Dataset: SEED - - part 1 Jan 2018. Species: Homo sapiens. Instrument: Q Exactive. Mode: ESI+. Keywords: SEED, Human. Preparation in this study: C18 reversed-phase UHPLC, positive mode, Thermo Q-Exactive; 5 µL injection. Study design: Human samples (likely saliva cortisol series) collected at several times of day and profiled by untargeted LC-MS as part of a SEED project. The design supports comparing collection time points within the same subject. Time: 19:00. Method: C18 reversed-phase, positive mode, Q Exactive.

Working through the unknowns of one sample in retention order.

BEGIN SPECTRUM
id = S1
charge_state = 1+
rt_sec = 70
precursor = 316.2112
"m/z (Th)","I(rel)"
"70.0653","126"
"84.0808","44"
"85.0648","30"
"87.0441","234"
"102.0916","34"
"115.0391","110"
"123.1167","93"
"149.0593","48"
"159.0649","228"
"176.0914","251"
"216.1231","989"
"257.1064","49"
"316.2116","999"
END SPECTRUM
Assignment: Assigned ions: 216.1231 C10H18NO4+, 176.0914 C7H14NO4+. Tentatively COC(=O)CCC(=O)OCCN1C(C)(C)CC(O)CC1(C)C (C16H29NO5, [M+H]+).
Ranked candidates for C16H29NO5 [M+H]+: 0.62 COC(=O)CCC(=O)OCCN1C(C)(C)CC(O)CC1(C)C; 0.06 C=C(CC(=O)OC)OOCCN1C(C)(C)CC(O)CC1(C)C; 0.03 COC(=O)CCC(=O)OCCN1C(C)(C)CCC(O)C1(C)C; 0.29 something else

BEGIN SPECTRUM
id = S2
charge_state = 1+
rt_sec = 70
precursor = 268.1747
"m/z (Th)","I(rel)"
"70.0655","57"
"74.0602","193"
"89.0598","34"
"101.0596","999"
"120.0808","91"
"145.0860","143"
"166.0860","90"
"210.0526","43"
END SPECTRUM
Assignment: Tentatively 2-[2-[2-(2-hydroxyethoxy)ethoxy]ethoxy]ethyl propanoate, CCC(=O)OCCOCCOCCOCCO (C11H22O6, [M+NH4]+).
Ranked candidates for C11H22O6 [M+NH4]+: 0.67 2-[2-[2-(2-hydroxyethoxy)ethoxy]ethoxy]ethyl propanoate, CCC(=O)OCCOCCOCCOCCO; 0.33 something else

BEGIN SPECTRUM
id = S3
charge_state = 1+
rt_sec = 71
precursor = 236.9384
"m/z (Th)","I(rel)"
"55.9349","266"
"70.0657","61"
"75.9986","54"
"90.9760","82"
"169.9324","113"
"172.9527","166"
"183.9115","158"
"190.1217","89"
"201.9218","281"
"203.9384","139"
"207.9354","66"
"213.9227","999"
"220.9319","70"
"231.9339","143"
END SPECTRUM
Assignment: Reads as inorganic or metal-containing ion.

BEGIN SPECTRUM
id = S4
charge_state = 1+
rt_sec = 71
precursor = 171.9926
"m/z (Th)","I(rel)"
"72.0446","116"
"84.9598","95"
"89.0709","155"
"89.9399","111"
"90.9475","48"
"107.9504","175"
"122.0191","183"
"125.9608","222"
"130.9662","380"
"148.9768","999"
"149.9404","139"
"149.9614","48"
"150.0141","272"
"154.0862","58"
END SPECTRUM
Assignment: Reads as inorganic or metal-containing ion.

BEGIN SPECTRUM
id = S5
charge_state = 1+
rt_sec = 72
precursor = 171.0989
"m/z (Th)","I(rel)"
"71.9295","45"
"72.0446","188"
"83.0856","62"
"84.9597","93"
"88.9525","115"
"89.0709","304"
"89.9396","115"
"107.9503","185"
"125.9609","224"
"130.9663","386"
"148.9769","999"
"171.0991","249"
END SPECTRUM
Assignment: Ion formula C7H16NaO3+; adduct and structure open. Another ion of the same compound would help confirm this. Some main peaks are unassigned, so the spectrum may be mixed.

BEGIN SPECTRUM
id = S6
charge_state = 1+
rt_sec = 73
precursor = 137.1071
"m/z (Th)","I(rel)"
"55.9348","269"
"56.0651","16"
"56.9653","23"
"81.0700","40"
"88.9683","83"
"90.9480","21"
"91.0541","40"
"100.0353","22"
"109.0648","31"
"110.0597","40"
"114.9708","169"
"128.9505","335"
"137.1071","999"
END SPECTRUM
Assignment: Best ion formula, uncertain: C8H13N2+. This spectrum alone may not be enough to confirm it.

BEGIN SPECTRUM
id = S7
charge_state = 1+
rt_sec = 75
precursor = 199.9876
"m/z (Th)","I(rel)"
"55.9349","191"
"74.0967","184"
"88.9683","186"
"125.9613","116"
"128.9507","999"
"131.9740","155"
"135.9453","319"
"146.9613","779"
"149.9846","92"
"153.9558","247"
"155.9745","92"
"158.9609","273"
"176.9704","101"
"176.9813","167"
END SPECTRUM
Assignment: Reads as inorganic or metal-containing ion.

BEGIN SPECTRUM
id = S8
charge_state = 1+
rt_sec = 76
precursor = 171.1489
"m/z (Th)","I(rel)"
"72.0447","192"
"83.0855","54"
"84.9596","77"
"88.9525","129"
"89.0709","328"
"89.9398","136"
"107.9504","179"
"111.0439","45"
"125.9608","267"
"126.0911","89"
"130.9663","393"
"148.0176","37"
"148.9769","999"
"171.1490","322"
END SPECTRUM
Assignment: Assigned ions: 126.0911 C7H12NO+, 89.0709 C3H9N2O+, 83.0855 C6H11+, 72.0447 C3H6NO+. Best ion formula, uncertain: C9H19N2O+. Some main peaks are unassigned, so the spectrum may be mixed.

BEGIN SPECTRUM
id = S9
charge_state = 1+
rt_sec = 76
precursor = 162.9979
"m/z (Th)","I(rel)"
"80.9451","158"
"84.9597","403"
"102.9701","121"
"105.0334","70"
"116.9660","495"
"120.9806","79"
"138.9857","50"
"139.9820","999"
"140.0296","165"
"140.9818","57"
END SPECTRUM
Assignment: Reads as inorganic or metal-containing ion. A better scan would help confirm this.

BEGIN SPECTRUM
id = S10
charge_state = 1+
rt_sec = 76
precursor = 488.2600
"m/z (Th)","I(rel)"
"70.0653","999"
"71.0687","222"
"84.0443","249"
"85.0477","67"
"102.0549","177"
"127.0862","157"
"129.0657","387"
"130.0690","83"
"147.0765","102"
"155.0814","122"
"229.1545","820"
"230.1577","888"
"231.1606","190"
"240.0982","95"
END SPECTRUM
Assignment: Fragments with one fitting formula: 129.0657 C5H9N2O2+, 84.0443 C4H6NO+, 70.0653 C4H8N+. Often a marker: 84.0443 (glutamate or glutamine fragment), 70.0653 (proline immonium); isomers are possible.

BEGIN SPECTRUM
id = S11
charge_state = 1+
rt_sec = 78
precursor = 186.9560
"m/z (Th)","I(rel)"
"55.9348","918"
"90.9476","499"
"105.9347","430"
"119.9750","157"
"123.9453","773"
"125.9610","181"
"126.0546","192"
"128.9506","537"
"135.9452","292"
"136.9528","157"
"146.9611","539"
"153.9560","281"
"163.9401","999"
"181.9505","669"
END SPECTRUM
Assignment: Reads as inorganic or metal-containing ion.

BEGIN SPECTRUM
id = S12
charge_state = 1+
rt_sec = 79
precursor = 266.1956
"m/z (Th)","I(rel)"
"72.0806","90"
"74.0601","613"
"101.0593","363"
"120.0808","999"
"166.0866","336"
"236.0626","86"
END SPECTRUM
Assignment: Best ion formula, uncertain: C12H28NO5+. A better scan would help confirm this.

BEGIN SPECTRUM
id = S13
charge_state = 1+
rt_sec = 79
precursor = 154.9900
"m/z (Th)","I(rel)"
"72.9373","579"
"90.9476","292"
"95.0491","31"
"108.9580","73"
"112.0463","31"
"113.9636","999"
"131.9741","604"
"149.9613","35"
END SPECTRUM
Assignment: Reads as inorganic or metal-containing ion.

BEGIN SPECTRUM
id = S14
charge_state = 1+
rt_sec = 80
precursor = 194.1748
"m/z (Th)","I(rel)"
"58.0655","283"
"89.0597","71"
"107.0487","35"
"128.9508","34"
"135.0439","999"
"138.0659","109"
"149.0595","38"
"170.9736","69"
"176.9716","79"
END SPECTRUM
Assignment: No confident match or formula.

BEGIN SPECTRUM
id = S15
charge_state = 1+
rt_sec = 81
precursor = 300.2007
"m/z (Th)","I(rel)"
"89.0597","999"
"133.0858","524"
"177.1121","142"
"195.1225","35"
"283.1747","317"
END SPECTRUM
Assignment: Mass differences fit NH3 to 283.1747. Tentatively Hexaethylene glycol, OCCOCCOCCOCCOCCOCCO (C12H26O7, [M+NH4]+). Class: Organooxygen compounds.
Ranked candidates for C12H26O7 [M+NH4]+: 0.53 Hexaethylene glycol, OCCOCCOCCOCCOCCOCCO; 0.47 something else

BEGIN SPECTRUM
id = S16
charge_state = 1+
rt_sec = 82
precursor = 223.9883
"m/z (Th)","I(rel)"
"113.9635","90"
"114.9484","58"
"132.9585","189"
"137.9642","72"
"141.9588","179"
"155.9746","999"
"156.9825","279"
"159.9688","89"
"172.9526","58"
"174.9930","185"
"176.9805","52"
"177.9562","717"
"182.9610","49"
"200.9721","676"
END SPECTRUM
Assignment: Reads as inorganic or metal-containing ion.

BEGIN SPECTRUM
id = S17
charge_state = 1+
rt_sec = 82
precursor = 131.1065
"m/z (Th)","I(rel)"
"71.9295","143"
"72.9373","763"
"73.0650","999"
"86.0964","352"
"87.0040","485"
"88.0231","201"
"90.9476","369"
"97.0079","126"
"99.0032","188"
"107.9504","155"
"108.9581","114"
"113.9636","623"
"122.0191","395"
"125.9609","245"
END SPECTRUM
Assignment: Fragments with one fitting formula: 86.0964 C5H12N+, 73.0650 C4H9O+. Often a marker: 86.0964 (leucine or isoleucine immonium); isomers are possible.

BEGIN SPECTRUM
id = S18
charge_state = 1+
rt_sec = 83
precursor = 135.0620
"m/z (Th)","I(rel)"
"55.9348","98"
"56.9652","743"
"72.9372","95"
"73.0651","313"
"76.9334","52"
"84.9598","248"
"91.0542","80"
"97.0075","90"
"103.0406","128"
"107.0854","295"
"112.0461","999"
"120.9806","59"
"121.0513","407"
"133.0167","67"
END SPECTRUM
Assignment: Unassigned.

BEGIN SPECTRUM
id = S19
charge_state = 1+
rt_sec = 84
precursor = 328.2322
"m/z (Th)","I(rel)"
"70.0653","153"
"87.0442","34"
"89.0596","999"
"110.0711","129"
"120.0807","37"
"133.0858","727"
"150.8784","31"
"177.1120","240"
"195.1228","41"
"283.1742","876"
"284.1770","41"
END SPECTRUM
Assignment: Mass differences fit C2H7N to 283.1742. Peaks explained: 283.1742 C12H27O7+, 177.1120 C8H17O4+, 133.0858 C6H13O3+, 89.0596 C4H9O2+. Tentatively CCOCCOCCOCCOCCOCCOCCO (C14H30O7, [M+NH4]+). Class: Organooxygen compounds.
Ranked candidates for C14H30O7 [M+NH4]+: 0.62 CCOCCOCCOCCOCCOCCOCCO; 0.38 something else

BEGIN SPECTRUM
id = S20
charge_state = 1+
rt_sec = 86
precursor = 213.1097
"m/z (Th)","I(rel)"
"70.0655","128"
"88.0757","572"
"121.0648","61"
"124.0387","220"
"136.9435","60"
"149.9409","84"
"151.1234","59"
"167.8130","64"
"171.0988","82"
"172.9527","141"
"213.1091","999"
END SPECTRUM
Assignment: Mass differences fit C2H2O to 171.0988. Fragments with one fitting formula: 88.0757 C4H10NO+, 70.0655 C4H8N+. Often a marker: 70.0655 (proline immonium); isomers are possible.

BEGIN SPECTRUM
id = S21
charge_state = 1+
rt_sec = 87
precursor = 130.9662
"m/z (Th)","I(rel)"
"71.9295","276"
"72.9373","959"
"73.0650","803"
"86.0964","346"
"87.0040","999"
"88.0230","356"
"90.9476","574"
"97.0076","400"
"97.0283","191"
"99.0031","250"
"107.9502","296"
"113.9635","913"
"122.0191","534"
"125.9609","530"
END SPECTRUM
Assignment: Probably not a sample metabolite as such: iron adduct ion, FeC2H5NO2+.

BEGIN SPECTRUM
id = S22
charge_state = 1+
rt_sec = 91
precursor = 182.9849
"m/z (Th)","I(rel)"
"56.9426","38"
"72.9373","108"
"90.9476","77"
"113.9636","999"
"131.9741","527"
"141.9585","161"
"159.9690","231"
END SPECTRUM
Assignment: Reads as inorganic or metal-containing ion.

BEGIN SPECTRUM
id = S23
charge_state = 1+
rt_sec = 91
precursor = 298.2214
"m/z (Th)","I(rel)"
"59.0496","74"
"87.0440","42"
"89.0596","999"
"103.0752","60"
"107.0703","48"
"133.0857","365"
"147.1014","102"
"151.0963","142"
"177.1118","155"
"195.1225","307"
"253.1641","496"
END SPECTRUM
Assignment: Mass differences fit C2H7N to 253.1641. Fragments: 253.1641 C11H25O6+, 195.1225 C8H19O5+, 133.0857 C6H13O3+, 89.0596 C4H9O2+. Best ion formula, uncertain: C13H32NO6+.

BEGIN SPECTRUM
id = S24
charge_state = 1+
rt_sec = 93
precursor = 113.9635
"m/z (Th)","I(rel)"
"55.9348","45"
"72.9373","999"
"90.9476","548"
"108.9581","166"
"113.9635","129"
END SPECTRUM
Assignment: Probably not a sample metabolite as such: iron adduct ion, FeC2H4NO+.

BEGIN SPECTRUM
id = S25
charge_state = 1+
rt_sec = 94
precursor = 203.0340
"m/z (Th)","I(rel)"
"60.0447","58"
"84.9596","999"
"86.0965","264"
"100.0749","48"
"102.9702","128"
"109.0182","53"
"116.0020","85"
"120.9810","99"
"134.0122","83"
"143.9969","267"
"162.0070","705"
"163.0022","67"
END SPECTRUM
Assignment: Probably not a sample metabolite as such: calcium adduct ion, CaC5H11N2O4+.

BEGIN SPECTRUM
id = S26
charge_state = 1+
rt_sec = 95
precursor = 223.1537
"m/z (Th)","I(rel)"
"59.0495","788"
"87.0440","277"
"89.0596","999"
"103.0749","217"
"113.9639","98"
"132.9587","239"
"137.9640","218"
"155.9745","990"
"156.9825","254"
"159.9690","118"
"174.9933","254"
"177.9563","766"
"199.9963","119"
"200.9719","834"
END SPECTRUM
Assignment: Assigned ions: 89.0596 C4H9O2+, 87.0440 C4H7O2+, 59.0495 C3H7O+. Likely formula C10H22O5 ([M+H]+, ion C10H23O5+). Some main peaks are unassigned, so the spectrum may be mixed.

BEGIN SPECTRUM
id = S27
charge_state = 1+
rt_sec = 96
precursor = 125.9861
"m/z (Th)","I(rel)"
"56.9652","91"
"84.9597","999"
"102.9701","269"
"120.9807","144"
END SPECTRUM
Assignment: Probably not a sample metabolite as such: calcium adduct ion, CaC3H4NO2+.

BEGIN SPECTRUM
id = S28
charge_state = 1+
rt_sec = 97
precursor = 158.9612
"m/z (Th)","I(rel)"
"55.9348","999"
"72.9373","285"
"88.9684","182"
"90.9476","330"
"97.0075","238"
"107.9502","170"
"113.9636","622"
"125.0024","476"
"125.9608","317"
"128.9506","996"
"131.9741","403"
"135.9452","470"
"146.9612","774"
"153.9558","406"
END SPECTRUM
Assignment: Reads as inorganic or metal-containing ion.

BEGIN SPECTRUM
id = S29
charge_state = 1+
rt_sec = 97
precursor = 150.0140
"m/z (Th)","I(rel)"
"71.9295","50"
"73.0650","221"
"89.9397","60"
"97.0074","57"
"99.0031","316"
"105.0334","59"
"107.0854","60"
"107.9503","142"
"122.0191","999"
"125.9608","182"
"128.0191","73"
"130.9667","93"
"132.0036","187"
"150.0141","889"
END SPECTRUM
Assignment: Mass differences fit H2O to 132.0036, CO to 122.0191.
